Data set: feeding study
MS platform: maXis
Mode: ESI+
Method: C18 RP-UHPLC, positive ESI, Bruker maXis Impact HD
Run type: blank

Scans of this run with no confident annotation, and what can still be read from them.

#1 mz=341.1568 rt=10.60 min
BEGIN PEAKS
341.1567 [172] C15H26NaO7+ precursor
209.0786 [356]
183.0624 [314]
175.1096 [186] C10H16NaO+
169.0873 [194] C9H13O3+
153.0898 [206]
151.1103 [224]
151.0744 [174]
149.1345 [200]
149.0954 [220] C10H13O+
139.0740 [277]
137.0953 [286]
135.1176 [203] C10H15+
135.0811 [187] C9H11O+
124.0846 [184]
123.1172 [246] C9H15+
123.0797 [999]
121.0999 [392]
119.0860 [236] C9H11+
113.0586 [218]
111.0802 [282] C7H11O+
111.0453 [249] C6H7O2+
109.1007 [489] C8H13+
109.0645 [446] C7H9O+
99.0435 [221] C5H7O2+
97.0637 [296]
95.0840 [212]
93.0689 [213]
END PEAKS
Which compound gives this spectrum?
Ion formula probably C15H26NaO7+. This spectrum alone may not be enough to confirm it.

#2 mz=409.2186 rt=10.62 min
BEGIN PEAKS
409.2146 [228]
407.2366 [248]
407.2065 [159]
351.1776 [155]
237.1091 [498]
235.1312 [175]
223.0950 [175]
179.1063 [161]
179.0651 [221]
177.0879 [159]
169.0862 [178] C9H13O3+
165.0908 [158] C10H13O2+
151.1495 [239] C11H19+
151.1115 [147] C10H15O+
139.0728 [154]
137.0961 [329] C9H13O+
137.0579 [178]
124.0860 [999]
123.1171 [194] C9H15+
123.0804 [892]
123.0395 [210]
121.1009 [181]
121.0625 [165]
111.0805 [162] C7H11O+
109.1008 [344] C8H13+
107.0858 [163] C8H11+
97.0647 [228] C6H9O+
95.0848 [280]
END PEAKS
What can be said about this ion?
Ion formula probably C20H34NaO7+. This spectrum alone may not be enough to confirm it.

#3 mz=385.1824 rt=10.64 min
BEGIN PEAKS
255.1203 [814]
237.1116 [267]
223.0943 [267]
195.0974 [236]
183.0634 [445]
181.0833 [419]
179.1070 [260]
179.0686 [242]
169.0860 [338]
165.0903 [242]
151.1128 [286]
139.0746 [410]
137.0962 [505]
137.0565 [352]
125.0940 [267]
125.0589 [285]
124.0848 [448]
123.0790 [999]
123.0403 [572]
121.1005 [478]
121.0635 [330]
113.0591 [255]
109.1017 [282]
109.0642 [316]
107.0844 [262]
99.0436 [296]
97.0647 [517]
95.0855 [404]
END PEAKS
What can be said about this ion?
By mass alone: 109.1017 C8H13+. Candidate ion formulas, none certain: C17H30NaO8+ (100% of fragment height).

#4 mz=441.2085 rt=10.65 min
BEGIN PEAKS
439.2309 [169]
295.1504 [264]
267.1176 [144]
255.1178 [232]
237.1093 [386]
235.1318 [174]
209.0777 [214]
197.0777 [148]
195.0984 [272]
193.0816 [210]
181.0832 [170]
179.0679 [185]
177.0882 [187]
169.0848 [157]
139.0750 [252]
137.0960 [331] C9H13O+
137.0567 [184]
125.0941 [197] C6H14NaO+
124.0862 [999]
123.1176 [156] C9H15+
123.0795 [590]
123.0410 [302]
121.1009 [186]
111.0808 [168] C7H11O+
109.1001 [267]
109.0649 [175] C7H9O+
97.0640 [273]
95.0847 [145]
END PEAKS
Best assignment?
Likely formula C20H34O9 ([M+Na]+, ion C20H34NaO9+). This scan alone may not settle the call.

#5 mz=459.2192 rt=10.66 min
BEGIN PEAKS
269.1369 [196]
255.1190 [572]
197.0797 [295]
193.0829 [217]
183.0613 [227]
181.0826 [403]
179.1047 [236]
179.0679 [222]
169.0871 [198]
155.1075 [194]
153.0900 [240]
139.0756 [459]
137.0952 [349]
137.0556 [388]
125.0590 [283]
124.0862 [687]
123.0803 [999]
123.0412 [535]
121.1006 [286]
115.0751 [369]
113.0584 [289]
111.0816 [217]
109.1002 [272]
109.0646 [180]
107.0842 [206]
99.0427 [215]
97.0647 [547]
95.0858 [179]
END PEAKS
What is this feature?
By mass alone: 95.0858 C7H11+. Candidate ion formulas, none certain: C20H36NaO10+ (100% of fragment height).

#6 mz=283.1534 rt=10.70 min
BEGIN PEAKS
179.1048 [188]
165.0898 [124] C10H13O2+
163.1099 [241]
159.1161 [287] C12H15+
157.0981 [127]
153.0521 [134]
151.0734 [196]
149.1336 [164] C11H17+
147.1157 [199] C11H15+
139.1087 [137]
137.0963 [502] C9H13O+
135.0817 [137] C9H11O+
133.0993 [237]
131.0856 [166] C10H11+
123.1176 [172] C9H15+
123.0802 [999]
121.1021 [370]
119.0856 [269] C9H11+
111.0798 [231] C7H11O+
111.0431 [155] C6H7O2+
109.0997 [426] C8H13+
109.0644 [411] C7H9O+
107.0864 [244] C8H11+
99.0446 [141] C5H7O2+
97.0636 [377] C6H9O+
95.0844 [361] C7H11+
91.0543 [159] C7H7+
81.0672 [148]
END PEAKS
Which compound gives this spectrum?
[M+H]+ of C15H22O5, probably artemisinin, CC1CCC2C(C)C(=O)OC3OC4(C)CCC1C32OO4.
Ranked candidates for C15H22O5 [M+H]+: artemisinin, CC1CCC2C(C)C(=O)OC3OC4(C)CCC1C32OO4 (71%); CC1CCC2CC(=O)OC3(C)OC4(C)CCC1C23OO4 (5%); CC1CCC23OOC(C)(O2)C2OC3(C1)C(C)C(=O)C2C (4%); CC1COC2OC3(C)CCC4C(C)C(=O)CC1C24OO3 (3%); none of these (17%)

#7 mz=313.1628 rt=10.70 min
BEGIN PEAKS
311.1430 [253]
195.1004 [222]
193.1218 [184]
191.1040 [188] C10H16NaO2+
181.0839 [299]
179.1058 [229]
179.0701 [230]
177.0917 [188]
175.1115 [168] C12H15O+
169.0870 [200] C9H13O3+
161.1330 [215] C12H17+
159.1170 [255] C12H15+
149.1330 [236] C11H17+
149.0947 [178]
139.1106 [252]
139.0741 [183]
137.0957 [475] C9H13O+
135.0808 [188] C9H11O+
123.1164 [264] C9H15+
123.0803 [999]
121.1007 [389]
113.0588 [189]
111.0797 [184]
109.1007 [359] C8H13+
109.0634 [327]
107.0853 [299] C8H11+
97.0642 [220] C6H9O+
95.0843 [305]
END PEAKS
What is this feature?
Ion formula probably C14H26NaO6+. Another ion of the same compound would help confirm this.

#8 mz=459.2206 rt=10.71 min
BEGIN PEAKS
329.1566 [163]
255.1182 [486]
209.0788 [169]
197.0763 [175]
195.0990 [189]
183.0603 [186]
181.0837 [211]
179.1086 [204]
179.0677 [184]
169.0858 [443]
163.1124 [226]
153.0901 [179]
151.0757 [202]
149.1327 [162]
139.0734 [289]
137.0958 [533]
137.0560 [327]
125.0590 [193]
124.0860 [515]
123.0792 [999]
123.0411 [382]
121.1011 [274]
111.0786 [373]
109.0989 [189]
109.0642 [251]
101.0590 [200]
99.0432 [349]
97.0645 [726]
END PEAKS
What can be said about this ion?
Candidate ion formulas, none certain: C20H36NaO10+ (96% of fragment height).

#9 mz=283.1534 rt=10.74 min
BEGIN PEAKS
179.1060 [141]
177.1294 [169]
163.1090 [155]
161.0942 [154]
159.1175 [255] C12H15+
151.1122 [154] C10H15O+
151.0751 [345] C9H11O2+
149.1325 [138] C11H17+
139.0743 [206]
137.0957 [379] C9H13O+
133.0977 [209]
125.0939 [131]
124.0824 [131]
123.1157 [132] C9H15+
123.0797 [999]
121.1001 [329]
121.0637 [133]
119.0853 [258] C9H11+
113.0590 [204] C6H9O2+
111.0805 [134] C7H11O+
111.0445 [256] C6H7O2+
109.1009 [413] C8H13+
109.0631 [252] C7H9O+
105.0689 [208] C8H9+
97.0642 [366] C6H9O+
95.0853 [403] C7H11+
93.0687 [177] C7H9+
81.0686 [266] C6H9+
END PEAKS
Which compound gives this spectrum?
[M+H]+ of C15H22O5, probably artemisinin, CC1CCC2C(C)C(=O)OC3OC4(C)CCC1C32OO4.
Ranked candidates for C15H22O5 [M+H]+: artemisinin, CC1CCC2C(C)C(=O)OC3OC4(C)CCC1C32OO4 (73%); CC1CCC2CC(=O)OC3(C)OC4(C)CCC1C23OO4 (5%); CC1CCC23OOC(C)(O2)C2OC3(C1)C(C)C(=O)C2C (4%); CC1COC2OC3(C)CCC4C(C)C(=O)CC1C24OO3 (3%); none of these (15%)

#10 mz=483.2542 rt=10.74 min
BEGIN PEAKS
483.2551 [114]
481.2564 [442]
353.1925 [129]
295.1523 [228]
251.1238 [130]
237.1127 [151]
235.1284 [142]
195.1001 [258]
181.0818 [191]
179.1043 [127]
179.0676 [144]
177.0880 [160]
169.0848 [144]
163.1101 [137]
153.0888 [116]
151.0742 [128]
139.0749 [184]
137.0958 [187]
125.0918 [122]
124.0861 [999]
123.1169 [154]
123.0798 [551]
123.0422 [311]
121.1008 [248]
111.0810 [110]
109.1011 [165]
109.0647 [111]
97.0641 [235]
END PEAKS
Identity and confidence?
Unassigned.

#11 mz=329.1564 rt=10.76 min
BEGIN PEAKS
329.1553 [265]
255.1206 [293]
197.0788 [274]
183.0620 [227]
181.0841 [159]
169.0853 [403] C9H13O3+
165.0896 [174] C10H13O2+
139.0742 [284]
137.0941 [454]
137.0570 [188]
135.0793 [186] C9H11O+
127.0760 [183] C7H11O2+
123.1179 [164] C9H15+
123.0803 [999]
123.0405 [258]
121.1010 [367]
119.0856 [191] C9H11+
113.0596 [314] C6H9O2+
111.0797 [277] C7H11O+
111.0446 [234] C6H7O2+
109.0999 [383] C8H13+
109.0634 [256] C7H9O+
107.0868 [205] C8H11+
105.0696 [152] C8H9+
101.0589 [198] C5H9O2+
99.0433 [156] C5H7O2+
97.0645 [452] C6H9O+
81.0691 [156] C6H9+
END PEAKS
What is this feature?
Ion formula probably C16H25O7+. This spectrum alone may not be enough to confirm it.
Ranked candidates for C16H24O7 [M+H]+: Rhododendrin, CC(CCc1ccc(O)cc1)OC1OC(CO)C(O)C(O)C1O (20%); CC(O)CCc1ccc(OC2OC(CO)C(O)C(O)C2O)cc1 (5%); none of these (75%)

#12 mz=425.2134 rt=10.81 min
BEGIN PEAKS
425.2107 [121] C20H34NaO8+ precursor
295.1508 [198]
237.1105 [278]
223.0919 [191]
209.0776 [113]
195.0988 [145]
193.0827 [133]
183.0625 [117]
181.0828 [225]
179.1039 [174]
179.0670 [257]
163.0727 [112] C8H12NaO2+
139.0747 [187]
137.0958 [199] C9H13O+
137.0591 [131]
135.1169 [118] C10H15+
124.0865 [999]
123.1171 [146] C9H15+
123.0802 [573]
123.0411 [260]
121.1000 [128]
121.0607 [130]
113.0592 [187] C6H9O2+
109.0993 [158]
109.0639 [113]
107.0842 [115]
97.0641 [161]
95.0848 [160]
END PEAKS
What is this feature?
Ion formula probably C20H34NaO8+. This spectrum alone may not be enough to confirm it.

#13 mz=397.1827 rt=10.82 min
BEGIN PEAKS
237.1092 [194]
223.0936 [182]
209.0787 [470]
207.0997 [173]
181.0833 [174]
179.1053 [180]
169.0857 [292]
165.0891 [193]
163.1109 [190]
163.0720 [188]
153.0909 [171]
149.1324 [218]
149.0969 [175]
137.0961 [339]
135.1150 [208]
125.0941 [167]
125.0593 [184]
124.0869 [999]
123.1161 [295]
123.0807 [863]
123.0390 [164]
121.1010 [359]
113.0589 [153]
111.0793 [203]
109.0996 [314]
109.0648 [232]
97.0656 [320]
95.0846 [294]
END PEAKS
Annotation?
Candidate ion formulas, none certain: C18H30NaO8+ (100% of fragment height).

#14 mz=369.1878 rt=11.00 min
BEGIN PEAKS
369.1889 [161] C19H29O7+ precursor
255.1175 [143]
237.1092 [530]
209.0782 [182]
183.0619 [210]
181.0823 [165]
179.1066 [260]
179.0672 [238]
165.0894 [129] C10H13O2+
163.1124 [174] C11H15O+
159.1184 [160] C12H15+
153.0905 [213] C9H13O2+
137.0961 [362] C9H13O+
137.0579 [150]
135.0791 [152] C9H11O+
124.0861 [324]
123.1161 [238] C9H15+
123.0799 [999]
123.0423 [298]
121.1025 [258]
113.0597 [153] C6H9O2+
109.1006 [239] C8H13+
109.0642 [246] C7H9O+
107.0842 [198] C8H11+
99.0435 [272] C5H7O2+
97.0662 [177] C6H9O+
95.0848 [386] C7H11+
95.0482 [124] C6H7O+
END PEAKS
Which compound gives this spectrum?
Ion formula probably C19H29O7+. This spectrum alone may not be enough to confirm it.

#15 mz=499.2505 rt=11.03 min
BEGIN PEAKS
499.2492 [238] C23H40NaO10+ precursor
295.1493 [225]
255.1203 [229]
253.1039 [190] C11H18NaO5+
251.1243 [244] C12H20NaO4+
237.1091 [250]
223.0938 [188]
209.0769 [209]
197.0790 [230]
195.0986 [214]
183.0611 [176]
181.0834 [295]
179.1052 [269]
179.0681 [276]
177.0884 [200]
153.0908 [261] C9H13O2+
139.0739 [266]
137.0963 [377] C9H13O+
125.0905 [182]
124.0859 [998]
123.0799 [999]
123.0409 [460]
121.1008 [241]
113.0588 [215]
111.0805 [203] C7H11O+
109.1002 [195]
99.0429 [273]
97.0642 [372] C6H9O+
END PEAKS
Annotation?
Ion formula probably C23H40NaO10+.

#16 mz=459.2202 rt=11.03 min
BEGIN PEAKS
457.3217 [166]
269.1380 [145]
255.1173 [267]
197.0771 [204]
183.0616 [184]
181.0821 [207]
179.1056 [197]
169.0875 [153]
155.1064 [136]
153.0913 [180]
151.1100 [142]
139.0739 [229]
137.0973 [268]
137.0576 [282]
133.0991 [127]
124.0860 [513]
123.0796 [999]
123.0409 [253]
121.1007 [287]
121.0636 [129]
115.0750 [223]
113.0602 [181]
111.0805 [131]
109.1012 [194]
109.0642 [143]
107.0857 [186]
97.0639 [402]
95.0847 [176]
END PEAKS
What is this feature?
Unknown.

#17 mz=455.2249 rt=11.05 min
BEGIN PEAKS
267.1185 [253]
255.1206 [211]
253.1041 [160] C11H18NaO5+
237.1099 [320]
209.0771 [323]
193.0822 [274]
181.0853 [180]
179.1044 [252]
169.0836 [231] C7H14NaO3+
165.0914 [172] C10H13O2+
165.0530 [174]
163.1143 [181]
163.0733 [214] C8H12NaO2+
155.0691 [170]
153.0892 [180] C7H14NaO2+
139.0725 [367]
137.0956 [434] C9H13O+
137.0574 [200]
135.0794 [164]
124.0863 [999]
123.0807 [716]
123.0399 [442]
121.1004 [259]
111.0801 [186] C7H11O+
109.1010 [315] C8H13+
109.0631 [250] C5H10NaO+
97.0643 [218] C6H9O+
95.0857 [337] C7H11+
END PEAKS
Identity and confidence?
Ion formula probably C21H36NaO9+. This spectrum alone may not be enough to confirm it.

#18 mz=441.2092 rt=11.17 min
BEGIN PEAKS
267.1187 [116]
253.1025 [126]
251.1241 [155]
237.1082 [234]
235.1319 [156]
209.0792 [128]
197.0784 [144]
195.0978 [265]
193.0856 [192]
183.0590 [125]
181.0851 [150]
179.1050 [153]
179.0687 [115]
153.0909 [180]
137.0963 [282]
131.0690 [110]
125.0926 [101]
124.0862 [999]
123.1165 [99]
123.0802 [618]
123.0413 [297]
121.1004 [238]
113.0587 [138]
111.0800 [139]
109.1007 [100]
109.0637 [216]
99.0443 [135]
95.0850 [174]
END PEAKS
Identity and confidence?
Candidate ion formulas, none certain: C20H34NaO9+ (100% of fragment height).

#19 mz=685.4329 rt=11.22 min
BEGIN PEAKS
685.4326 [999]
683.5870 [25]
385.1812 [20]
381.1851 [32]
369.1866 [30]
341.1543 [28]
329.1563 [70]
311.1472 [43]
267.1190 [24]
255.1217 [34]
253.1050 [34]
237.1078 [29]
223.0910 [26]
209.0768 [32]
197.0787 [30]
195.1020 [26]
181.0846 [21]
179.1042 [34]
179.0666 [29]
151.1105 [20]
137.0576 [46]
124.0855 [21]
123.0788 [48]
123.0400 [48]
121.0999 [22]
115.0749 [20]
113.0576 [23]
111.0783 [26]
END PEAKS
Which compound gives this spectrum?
Ion formula probably C42H63NaO4P+. Another ion of the same compound would help confirm this.
